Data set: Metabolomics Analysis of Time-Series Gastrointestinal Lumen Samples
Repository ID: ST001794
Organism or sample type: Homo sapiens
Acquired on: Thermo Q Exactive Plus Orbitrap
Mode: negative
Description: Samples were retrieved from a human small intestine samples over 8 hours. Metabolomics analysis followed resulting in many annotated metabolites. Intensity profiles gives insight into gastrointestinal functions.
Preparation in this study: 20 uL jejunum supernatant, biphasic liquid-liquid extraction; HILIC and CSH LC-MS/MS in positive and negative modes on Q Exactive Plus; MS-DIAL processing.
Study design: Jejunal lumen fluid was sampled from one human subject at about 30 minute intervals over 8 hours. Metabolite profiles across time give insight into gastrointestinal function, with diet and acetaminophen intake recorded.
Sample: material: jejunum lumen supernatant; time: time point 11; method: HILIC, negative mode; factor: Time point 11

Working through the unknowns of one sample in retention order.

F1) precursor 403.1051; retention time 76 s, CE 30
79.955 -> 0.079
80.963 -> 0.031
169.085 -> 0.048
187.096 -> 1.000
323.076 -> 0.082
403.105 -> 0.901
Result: Formula candidates: C17H23O9S-, score 0.61. The first would be C17H24O9S as [M-H]-. If C17H23O9S-: assigned ions: 187.096 C9H15O4-, 169.085 C9H13O3-. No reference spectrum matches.

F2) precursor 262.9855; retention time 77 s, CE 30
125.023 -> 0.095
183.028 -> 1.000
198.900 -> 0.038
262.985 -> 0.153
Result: Likely formula C8H8O8S ([M-H]-, ion C8H7O8S-). (p = 0.70).
Possible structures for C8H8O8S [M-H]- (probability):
- 13% Methylgallic O-sulfate, COc1c(O)cc(C(=O)O)cc1OS(=O)(=O)O
- 87% none of these
Fragment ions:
- 125.023 = C6H5O3-
- 183.028 = C8H7O5- (loss of SO3)
- 262.985 = C8H7O8S- (precursor)

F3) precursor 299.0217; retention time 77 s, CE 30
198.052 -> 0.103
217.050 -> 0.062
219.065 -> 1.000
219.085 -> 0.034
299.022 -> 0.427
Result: Likely formula C12H12O7S ([M-H]-, ion C12H11O7S-). (p = 0.70).
Fragment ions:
- 198.052 = C9H10O5-•
- 217.050 = C12H9O4- (loss of H2O3S)
- 219.065 = C12H11O4- (loss of SO3)
- 299.022 = C12H11O7S- (precursor)

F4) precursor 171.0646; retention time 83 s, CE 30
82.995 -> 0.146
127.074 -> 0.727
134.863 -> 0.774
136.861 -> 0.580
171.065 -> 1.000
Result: Likely formula C8H12O4 ([M-H]-, ion C8H11O4-).

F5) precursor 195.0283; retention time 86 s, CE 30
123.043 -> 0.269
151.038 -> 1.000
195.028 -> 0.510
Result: Likely formula C9H8O5 ([M-H]-, ion C9H7O5-). (p = 0.90).
Possible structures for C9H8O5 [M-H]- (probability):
- 12% 3-(3,4,5-trihydroxyphenyl)prop-2-enoic acid, O=C(O)C=Cc1cc(O)c(O)c(O)c1
- 10% (4-methyl-1,3-benzodioxol-2-yl) hydrogen carbonate, Cc1cccc2c1OC(OC(=O)O)O2
- 6% 1,3-dioxo-4,5,6,7-tetrahydro-2-benzofuran-4-carboxylic acid, O=C1OC(=O)C2=C1CCCC2C(=O)O
- 6% 4,5,6-trihydroxy-7-methylphthalide, Cc1c(O)c(O)c(O)c2c1C(=O)OC2
- 5% 4,5,7-Trihydroxy-6-methylphthalide, Cc1c(O)c(O)c2c(c1O)C(=O)OC2
- 61% none of these
Fragment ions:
- 123.043 = C7H7O2- (loss of C2O3)
- 151.038 = C8H7O3- (loss of CO2)
- 195.028 = C9H7O5- (precursor)

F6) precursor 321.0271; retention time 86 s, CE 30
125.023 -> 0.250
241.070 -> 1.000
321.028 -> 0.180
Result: Tentative composition C11H13O9S-. (p = 0.67).
Fragment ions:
- 125.023 = C6H5O3-
- 241.070 = C11H13O6- (loss of SO3)
- 321.028 = C11H13O9S- (precursor)

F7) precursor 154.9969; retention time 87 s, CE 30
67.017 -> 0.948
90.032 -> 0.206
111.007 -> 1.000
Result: Tentative composition C6H3O5-. (p = 0.57).
Possible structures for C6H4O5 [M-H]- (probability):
- 34% 2,5-Furandicarboxylic acid, O=C(O)c1ccc(C(=O)O)o1
- 5% 2-(2,5-dioxofuran-3-yl)acetic acid, O=C(O)CC1=CC(=O)OC1=O
- 61% none of these
Fragment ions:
- 67.017 = C4H3O- (loss of C2O4)
- 111.007 = C5H3O3- (loss of CO2)

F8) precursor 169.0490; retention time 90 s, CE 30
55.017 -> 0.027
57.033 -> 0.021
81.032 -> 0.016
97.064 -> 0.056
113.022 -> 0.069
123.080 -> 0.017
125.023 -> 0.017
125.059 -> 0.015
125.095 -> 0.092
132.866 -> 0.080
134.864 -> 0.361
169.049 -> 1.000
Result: Likely formula C8H10O4 ([M-H]-, ion C8H9O4-).

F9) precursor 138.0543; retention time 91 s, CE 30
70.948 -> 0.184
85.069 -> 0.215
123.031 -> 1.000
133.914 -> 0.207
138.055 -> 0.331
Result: Likely formula C7H9NO2 ([M-H]-, ion C7H8NO2-). This scan alone may not settle the call. (p = 0.80).
Possible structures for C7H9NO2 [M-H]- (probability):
- 11% CCC1=C(C)C(=O)NC1=O
- 4% 3,5-dimethyl-3H-pyridine-2,6-dione, CC1=CC(C)C(=O)NC1=O
- 3% 3,3-dimethylpyridine-2,6-dione, CC1(C)C=CC(=O)NC1=O
- 3% 3,3-dimethyl-4-methylidenepyrrolidine-2,5-dione, C=C1C(=O)NC(=O)C1(C)C
- 79% none of these
Fragment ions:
- 123.031 = C6H5NO2-•
- 138.055 = C7H8NO2- (precursor)

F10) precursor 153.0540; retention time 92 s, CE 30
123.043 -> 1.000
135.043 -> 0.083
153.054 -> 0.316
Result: Likely formula C8H10O3 ([M-H]-, ion C8H9O3-). This scan alone may not settle the call. (p = 0.77).
Fragment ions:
- 123.043 = C7H7O2- (loss of CH2O)
- 135.043 = C8H7O2- (loss of H2O)
- 153.054 = C8H9O3- (precursor)

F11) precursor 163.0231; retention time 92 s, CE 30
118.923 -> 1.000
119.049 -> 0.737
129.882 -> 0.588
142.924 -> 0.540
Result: Reads as inorganic or metal-containing ion. (p = 0.65)

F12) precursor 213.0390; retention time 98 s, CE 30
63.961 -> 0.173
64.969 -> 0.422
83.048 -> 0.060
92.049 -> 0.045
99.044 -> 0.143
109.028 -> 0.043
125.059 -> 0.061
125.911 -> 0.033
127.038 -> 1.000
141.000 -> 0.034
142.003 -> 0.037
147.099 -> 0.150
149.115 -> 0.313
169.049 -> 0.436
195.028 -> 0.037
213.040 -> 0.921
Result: Tentative composition C9H9O6-. (p = 0.76) The spectrum may be mixed.
Fragment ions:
- 83.048 = C5H7O-
- 99.044 = C5H7O2-
- 109.028 = C6H5O2-
- 125.059 = C7H9O2- (loss of C2O4)
- 127.038 = C6H7O3- (loss of C3H2O3)
- 169.049 = C8H9O4- (loss of CO2)
- 213.040 = C9H9O6- (precursor)

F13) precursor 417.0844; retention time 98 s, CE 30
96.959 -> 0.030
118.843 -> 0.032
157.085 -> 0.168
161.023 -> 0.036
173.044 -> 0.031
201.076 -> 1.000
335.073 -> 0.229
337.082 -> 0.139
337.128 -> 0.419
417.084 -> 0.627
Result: Precursor loses SO3 to 337.128. Formula candidates: C18H17N4O6S-, score 0.15. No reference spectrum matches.

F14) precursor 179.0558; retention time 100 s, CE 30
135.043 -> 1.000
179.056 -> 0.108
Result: Likely formula C7H8N4O2 ([M-H]-, ion C7H7N4O2-). This scan alone may not settle the call. (p = 0.84) The spectrum may be mixed.
Possible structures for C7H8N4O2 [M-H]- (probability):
- 19% Theophylline, Cn1c(=O)c2[nH]cnc2n(C)c1=O
- 7% 1,9-dimethyl-7H-purine-6,8-dione, Cn1cnc2c([nH]c(=O)n2C)c1=O
- 5% Paraxanthine, Cn1c(O)nc2ncn(C)c2c1=O
- 3% 1,7-dimethyl-9H-purine-6,8-dione, Cn1cnc2[nH]c(=O)n(C)c2c1=O
- 66% none of these
Fragment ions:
- 135.043 = C6H5N3O-•
- 179.056 = C7H7N4O2- (precursor)

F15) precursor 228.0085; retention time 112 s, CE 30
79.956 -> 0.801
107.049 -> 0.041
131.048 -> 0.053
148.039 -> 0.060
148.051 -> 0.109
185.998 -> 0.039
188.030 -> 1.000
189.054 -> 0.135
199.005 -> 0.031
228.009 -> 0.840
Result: Reads as multiply charged ion. This ion alone may not settle the call. (p = 0.90)

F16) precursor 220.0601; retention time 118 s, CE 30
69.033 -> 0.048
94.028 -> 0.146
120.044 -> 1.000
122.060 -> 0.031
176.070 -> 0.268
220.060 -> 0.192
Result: Tentative composition C11H10NO4-. (p = 0.74).
Fragment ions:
- 69.033 = C4H5O-
- 94.028 = C5H4NO-
- 120.044 = C7H6NO-
- 176.070 = C10H10NO2- (loss of CO2)
- 220.060 = C11H10NO4- (precursor)

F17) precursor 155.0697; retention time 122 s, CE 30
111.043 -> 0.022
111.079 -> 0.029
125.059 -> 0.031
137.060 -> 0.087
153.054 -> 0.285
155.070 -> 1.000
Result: Tentative composition C8H11O3-.

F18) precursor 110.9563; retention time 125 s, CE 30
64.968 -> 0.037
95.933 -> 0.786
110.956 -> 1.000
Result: Reads as inorganic or metal-containing ion. (p = 0.80)

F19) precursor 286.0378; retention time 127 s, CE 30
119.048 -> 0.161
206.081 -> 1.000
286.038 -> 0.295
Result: Likely formula C11H13NO6S ([M-H]-, ion C11H12NO6S-). (p = 0.89).
Fragment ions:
- 119.048 = C8H7O-
- 206.081 = C11H12NO3- (loss of SO3)
- 286.038 = C11H12NO6S- (precursor)
